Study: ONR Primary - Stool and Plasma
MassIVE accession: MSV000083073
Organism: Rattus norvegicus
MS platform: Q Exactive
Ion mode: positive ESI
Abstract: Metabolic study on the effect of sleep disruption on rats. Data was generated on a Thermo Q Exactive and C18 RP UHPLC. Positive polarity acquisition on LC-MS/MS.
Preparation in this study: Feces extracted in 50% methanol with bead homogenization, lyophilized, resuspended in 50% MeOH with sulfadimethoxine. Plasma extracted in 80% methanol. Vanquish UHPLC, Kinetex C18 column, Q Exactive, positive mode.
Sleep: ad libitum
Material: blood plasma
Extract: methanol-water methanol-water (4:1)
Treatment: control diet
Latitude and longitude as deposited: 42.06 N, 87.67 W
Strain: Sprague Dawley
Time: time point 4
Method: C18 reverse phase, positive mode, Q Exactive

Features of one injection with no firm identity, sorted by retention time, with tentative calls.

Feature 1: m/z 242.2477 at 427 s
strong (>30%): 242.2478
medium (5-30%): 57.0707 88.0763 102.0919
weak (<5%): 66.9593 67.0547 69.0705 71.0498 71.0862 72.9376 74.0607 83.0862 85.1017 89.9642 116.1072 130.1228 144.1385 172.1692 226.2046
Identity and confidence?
Tentatively Pentadecanamide, CCCCCCCCCCCCCCC(N)=O or a related isomer (C15H31NO, [M+H]+). Likely class: Fatty Acyls. Confidence 0.53.
Ranked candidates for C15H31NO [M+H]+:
Pentadecanamide, CCCCCCCCCCCCCCC(N)=O, p=0.29
none of these, p=0.71
Fragment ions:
57.0707: C4H9+
67.0547: C5H7+
69.0705: C5H9+
71.0498: C4H7O+
71.0862: C5H11+
74.0607: C3H8NO+
83.0862: C6H11+
85.1017: C6H13+
88.0763: C4H10NO+
102.0919: C5H12NO+
116.1072: C6H14NO+
130.1228: C7H16NO+
144.1385: C8H18NO+
172.1692: C10H22NO+
242.2478: precursor

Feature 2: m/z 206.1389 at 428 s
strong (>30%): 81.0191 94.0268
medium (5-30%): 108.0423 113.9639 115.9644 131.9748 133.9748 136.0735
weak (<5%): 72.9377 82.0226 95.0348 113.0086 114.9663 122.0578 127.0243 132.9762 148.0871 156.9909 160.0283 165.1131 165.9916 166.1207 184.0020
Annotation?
Tentative composition C9H20NO4+. This ion alone may not settle the call. Confidence 0.63.
Fragment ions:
81.0191: CH5O4+

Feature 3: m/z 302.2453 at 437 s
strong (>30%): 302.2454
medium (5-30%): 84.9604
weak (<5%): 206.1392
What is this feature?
Ion formula C18H33NNaO+; adduct and structure open. This ion alone may not settle the call.

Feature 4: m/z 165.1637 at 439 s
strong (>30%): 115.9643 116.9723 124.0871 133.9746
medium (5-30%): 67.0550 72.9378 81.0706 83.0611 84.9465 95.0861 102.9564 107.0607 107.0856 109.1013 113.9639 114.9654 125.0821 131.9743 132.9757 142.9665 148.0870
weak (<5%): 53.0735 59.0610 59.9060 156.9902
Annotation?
Ion formula C12H21+; adduct and structure open. This scan alone may not settle the call. Much of the strong signal is not assigned to this ion.

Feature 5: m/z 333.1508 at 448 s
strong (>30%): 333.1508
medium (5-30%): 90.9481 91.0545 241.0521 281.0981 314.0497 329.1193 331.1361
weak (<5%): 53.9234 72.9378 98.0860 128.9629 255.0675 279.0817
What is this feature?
Probably not a sample metabolite as such: iron adduct ion, FeC18H29O2+. Confidence 0.58.

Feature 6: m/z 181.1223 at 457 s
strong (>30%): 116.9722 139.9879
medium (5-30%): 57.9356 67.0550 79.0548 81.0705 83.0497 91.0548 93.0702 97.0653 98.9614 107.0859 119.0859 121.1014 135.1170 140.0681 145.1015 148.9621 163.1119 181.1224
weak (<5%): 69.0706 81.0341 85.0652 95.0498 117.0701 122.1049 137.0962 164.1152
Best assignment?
Ion C11H17O2+, likely [M+H]+ of C11H16O2; structure open. Much of the strong signal is not assigned to this ion.

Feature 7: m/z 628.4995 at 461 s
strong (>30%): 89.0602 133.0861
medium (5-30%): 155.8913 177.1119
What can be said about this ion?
Tentatively CCCCCCCCCCCCCCOCCOCCOCCOCCOCCOCCOCCOCCOCCO or a related isomer (C32H66O10, [M+NH4]+). Confidence 0.66.
Ranked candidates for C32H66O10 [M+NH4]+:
CCCCCCCCCCCCCCOCCOCCOCCOCCOCCOCCOCCOCCOCCO, p=0.66
none of these, p=0.34
Fragment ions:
89.0602: C4H9O2+
133.0861: C6H13O3+
177.1119: C8H17O4+

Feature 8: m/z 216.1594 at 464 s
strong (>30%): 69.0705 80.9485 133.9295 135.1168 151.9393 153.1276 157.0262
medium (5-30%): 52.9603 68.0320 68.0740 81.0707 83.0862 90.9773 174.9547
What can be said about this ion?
Tentative composition C11H22NO3+. This ion alone may not settle the call. Much of the strong signal is not assigned to this ion.

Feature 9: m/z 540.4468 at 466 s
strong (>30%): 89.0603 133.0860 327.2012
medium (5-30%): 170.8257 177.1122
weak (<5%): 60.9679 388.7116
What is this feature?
Tentatively CCCCCCCCCCCCCCOCCOCCOCCOCCOCCOCCOCCO or a related isomer (C28H58O8, [M+NH4]+). Likely class: Organooxygen compounds. Confidence 0.60.
Ranked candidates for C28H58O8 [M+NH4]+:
CCCCCCCCCCCCCCOCCOCCOCCOCCOCCOCCOCCO, p=0.60
none of these, p=0.40
Fragment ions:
327.2012: C14H31O8+

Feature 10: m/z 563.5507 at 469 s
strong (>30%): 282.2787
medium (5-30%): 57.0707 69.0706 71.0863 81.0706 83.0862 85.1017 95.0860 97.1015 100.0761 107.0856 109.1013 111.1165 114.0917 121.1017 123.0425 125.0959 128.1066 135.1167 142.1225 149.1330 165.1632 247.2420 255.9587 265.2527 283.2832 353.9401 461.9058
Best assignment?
Ion formula C36H71N2O2+; adduct and structure open. Likely class: Fatty Acyls. Confidence 1.00.
Fragment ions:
57.0707: C4H9+
69.0706: C5H9+
71.0863: C5H11+
81.0706: C6H9+
83.0862: C6H11+
85.1017: C6H13+
95.0860: C7H11+
97.1015: C7H13+
100.0761: C5H10NO+
107.0856: C8H11+
109.1013: C8H13+
111.1165: C8H15+
114.0917: C6H12NO+
121.1017: C9H13+
125.0959: C8H13O+
128.1066: C7H14NO+
135.1167: C10H15+
142.1225: C8H16NO+
149.1330: C11H17+
165.1632: C12H21+
247.2420: C18H31+
265.2527: C18H33O+

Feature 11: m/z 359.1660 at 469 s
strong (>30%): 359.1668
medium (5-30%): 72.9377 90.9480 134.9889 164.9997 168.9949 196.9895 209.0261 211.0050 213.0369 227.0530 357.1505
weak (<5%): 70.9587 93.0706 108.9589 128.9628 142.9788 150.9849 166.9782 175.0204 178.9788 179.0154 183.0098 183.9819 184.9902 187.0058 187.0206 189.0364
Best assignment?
Probably not a sample metabolite as such: iron adduct ion, FeC17H34NOCl+. This scan alone may not settle the call. Confidence 0.79.

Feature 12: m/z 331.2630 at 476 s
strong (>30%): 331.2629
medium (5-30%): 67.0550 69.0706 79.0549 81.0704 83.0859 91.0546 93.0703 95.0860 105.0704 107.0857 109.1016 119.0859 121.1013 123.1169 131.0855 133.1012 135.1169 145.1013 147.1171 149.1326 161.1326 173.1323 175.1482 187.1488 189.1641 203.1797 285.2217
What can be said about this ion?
Tentatively the lipid FA 22:4;O (C22H36O3, [M+H-H2O]+). Confidence 0.84.
Fragment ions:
67.0550: C5H7+
69.0706: C5H9+
79.0549: C6H7+
81.0704: C6H9+
83.0859: C6H11+
91.0546: C7H7+
93.0703: C7H9+
95.0860: C7H11+
105.0704: C8H9+
107.0857: C8H11+
109.1016: C8H13+
119.0859: C9H11+
121.1013: C9H13+
123.1169: C9H15+
131.0855: C10H11+
133.1012: C10H13+
135.1169: C10H15+
145.1013: C11H13+
147.1171: C11H15+
149.1326: C11H17+
161.1326: C12H17+
173.1323: C13H17+
175.1482: C13H19+
187.1488: C14H19+
189.1641: C14H21+
203.1797: C15H23+
285.2217: C20H29O+
331.2629: precursor

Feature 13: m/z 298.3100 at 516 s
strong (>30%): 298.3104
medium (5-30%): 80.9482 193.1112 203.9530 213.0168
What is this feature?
Tentative composition C19H40NO+.

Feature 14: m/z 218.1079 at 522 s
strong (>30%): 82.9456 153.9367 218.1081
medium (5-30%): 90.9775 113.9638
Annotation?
Reads as inorganic or metal-containing ion. This scan alone may not settle the call. Confidence 0.78.

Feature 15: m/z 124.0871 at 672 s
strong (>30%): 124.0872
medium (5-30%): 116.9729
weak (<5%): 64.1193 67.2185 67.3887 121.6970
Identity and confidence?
Ion formula C6H10N3+; adduct and structure open. This scan alone may not settle the call.

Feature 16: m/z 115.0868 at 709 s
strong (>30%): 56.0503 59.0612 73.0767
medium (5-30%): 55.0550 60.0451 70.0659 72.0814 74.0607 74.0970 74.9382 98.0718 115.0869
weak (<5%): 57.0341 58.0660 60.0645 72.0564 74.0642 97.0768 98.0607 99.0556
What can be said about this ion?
Ion C5H11N2O+, likely [M+H]+ of C5H10N2O; structure open. Confidence 0.73.
Fragment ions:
55.0550: C4H7+
56.0503: C3H6N+
59.0612: C2H7N2+
60.0451: C2H6NO+
70.0659: C4H8N+
72.0814: C4H10N+
73.0767: C3H9N2+
74.0607: C3H8NO+
115.0869: precursor

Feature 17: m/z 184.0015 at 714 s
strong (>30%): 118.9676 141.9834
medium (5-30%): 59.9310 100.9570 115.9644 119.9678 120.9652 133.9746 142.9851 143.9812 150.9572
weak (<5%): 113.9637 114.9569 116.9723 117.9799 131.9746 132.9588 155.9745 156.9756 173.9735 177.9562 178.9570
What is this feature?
Reads as inorganic or metal-containing ion. Confidence 0.80.
